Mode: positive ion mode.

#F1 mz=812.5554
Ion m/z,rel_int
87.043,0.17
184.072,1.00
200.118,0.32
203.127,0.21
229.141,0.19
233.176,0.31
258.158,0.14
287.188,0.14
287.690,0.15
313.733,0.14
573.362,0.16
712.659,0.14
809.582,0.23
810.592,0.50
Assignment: Low-mass fragments fit 87.043 C4H7O2+. No confident formula. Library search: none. Elutes at 634 s.

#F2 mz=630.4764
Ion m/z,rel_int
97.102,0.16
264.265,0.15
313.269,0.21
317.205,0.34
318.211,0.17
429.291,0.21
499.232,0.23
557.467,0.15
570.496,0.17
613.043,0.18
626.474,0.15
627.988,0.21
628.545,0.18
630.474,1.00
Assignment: Best ion formula, uncertain: C37H66NaO6+. What was isolated is the M+1 isotope of that ion. Elutes at 688 s.

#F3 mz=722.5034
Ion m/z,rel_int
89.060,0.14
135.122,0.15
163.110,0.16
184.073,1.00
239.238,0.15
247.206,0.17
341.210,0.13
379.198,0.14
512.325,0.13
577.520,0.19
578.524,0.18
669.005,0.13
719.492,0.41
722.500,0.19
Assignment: Low-mass fragments fit 89.060 C4H9O2+. No confident formula. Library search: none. Elutes at 438 s.

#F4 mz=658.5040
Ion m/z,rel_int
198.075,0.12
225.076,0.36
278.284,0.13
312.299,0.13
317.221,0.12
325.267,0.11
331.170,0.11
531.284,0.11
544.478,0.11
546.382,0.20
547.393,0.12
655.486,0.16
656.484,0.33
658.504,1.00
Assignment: Best ion formula, uncertain: C38H69NNaO6+. This ion alone may not settle the call. Elutes at 682 s.

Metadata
Source given for the study: Homo sapiens
Acquired on: maXis
Preparation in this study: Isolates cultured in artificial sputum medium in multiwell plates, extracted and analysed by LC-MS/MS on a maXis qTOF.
Medium: artificial sputum medium
Material: culture
Study: CF Strains ASM Media
